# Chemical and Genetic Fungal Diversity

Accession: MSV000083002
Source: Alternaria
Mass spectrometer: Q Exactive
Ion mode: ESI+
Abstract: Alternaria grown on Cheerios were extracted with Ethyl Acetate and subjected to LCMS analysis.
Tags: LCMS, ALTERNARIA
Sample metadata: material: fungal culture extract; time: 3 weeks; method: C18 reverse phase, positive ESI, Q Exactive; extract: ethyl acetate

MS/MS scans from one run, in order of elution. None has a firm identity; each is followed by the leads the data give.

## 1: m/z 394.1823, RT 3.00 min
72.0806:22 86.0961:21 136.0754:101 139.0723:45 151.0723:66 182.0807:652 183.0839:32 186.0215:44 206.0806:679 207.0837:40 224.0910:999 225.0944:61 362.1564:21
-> Small ions: 136.0754 C8H10NO+. Formula: undetermined. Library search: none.

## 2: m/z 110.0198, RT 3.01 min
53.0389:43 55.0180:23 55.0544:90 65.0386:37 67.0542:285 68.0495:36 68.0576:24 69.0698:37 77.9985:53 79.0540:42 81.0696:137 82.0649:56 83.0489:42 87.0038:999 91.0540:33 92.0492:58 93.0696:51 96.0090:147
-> Formula: undetermined. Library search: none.

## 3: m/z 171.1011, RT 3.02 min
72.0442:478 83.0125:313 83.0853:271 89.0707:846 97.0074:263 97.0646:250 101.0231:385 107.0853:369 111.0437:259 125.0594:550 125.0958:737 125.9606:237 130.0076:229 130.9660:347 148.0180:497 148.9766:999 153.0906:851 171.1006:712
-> C9H15O3+; most likely C9H14O3 as [M+H]+. No structure assigned. Confidence 0.94.
Peak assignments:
- 83.0125 = C4H3O2+ (C5H12O lost)
- 83.0853 = C6H11+ (C3H4O3 lost)
- 97.0646 = C6H9O+ (C3H6O2 lost)
- 101.0231 = C4H5O3+ (C5H10 lost)
- 107.0853 = C8H11+ (CH2O2 + H2O lost)
- 111.0437 = C6H7O2+ (C3H8O lost)
- 125.0594 = C7H9O2+ (C2H6O lost)
- 125.0958 = C8H13O+ (CH2O2 lost)
- 153.0906 = C9H13O2+ (H2O lost)
- 171.1006 = C9H15O3+ (precursor)

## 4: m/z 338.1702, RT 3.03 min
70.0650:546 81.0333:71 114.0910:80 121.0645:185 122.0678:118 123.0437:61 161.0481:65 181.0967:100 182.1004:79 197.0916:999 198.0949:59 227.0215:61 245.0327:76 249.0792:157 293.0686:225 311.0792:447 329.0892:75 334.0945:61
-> C16H24N3O5+; most likely C16H23N3O5 as [M+H]+. No structure assigned. Confidence 0.72.
Peak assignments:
- 70.0650 = C4H8N+
- 81.0333 = C5H5O+
- 114.0910 = C6H12NO+
- 121.0645 = C8H9O+
- 123.0437 = C7H7O2+
- 181.0967 = C9H13N2O2+
- 197.0916 = C9H13N2O3+

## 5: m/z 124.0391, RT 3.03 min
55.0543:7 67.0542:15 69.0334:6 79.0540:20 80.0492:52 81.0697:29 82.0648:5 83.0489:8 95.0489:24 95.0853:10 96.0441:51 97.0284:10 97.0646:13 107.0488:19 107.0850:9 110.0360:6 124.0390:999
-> Likely nicotinic acid, O=C(O)c1cccnc1 (C6H5NO2, [M+H]+).

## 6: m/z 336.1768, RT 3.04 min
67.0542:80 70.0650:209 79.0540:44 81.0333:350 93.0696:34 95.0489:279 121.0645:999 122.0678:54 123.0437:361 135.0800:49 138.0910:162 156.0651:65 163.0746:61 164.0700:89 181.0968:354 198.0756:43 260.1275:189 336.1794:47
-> Small ions: 156.0651 C7H10NO3+, 138.0910 C8H12NO+, 123.0437 C7H7O2+, 121.0645 C8H9O+, 95.0489 C6H7O+, 81.0333 C5H5O+, 70.0650 C4H8N+, 67.0542 C5H7+. Often a marker: 70.0650 (proline immonium); isomers are possible. Formula: undetermined. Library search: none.

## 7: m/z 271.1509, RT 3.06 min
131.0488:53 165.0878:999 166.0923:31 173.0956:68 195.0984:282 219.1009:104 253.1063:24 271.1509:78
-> Best ion formula, uncertain: C10H19N6O3+. This ion alone may not settle the call. Confidence 0.87.
Peak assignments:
- 165.0878 = C6H9N6+
- 195.0984 = C7H11N6O+ (C3H8O2 lost)
- 271.1509 = C10H19N6O3+ (precursor)

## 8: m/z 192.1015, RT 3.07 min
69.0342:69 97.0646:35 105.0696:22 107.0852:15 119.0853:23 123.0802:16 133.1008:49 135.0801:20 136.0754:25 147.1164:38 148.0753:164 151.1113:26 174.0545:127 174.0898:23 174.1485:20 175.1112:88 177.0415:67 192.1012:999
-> Best ion formula, uncertain: C11H14NO2+. Confidence 0.78.
Peak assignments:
- 69.0342 = C4H5O+
- 97.0646 = C6H9O+ (C5H5NO lost)
- 105.0696 = C8H9+ (C3H5NO2 lost)
- 107.0852 = C8H11+ (C3H3NO2 lost)
- 119.0853 = C9H11+ (C2H3NO2 lost)
- 123.0802 = C8H11O+ (C3H3NO lost)
- 133.1008 = C10H13+ (CHNO2 lost)
- 135.0801 = C9H11O+ (C2H3NO lost)
- 136.0754 = C8H10NO+ (C3H4O lost)
- 148.0753 = C9H10NO+ (C2H4O lost)
- 192.1012 = C11H14NO2+ (precursor)
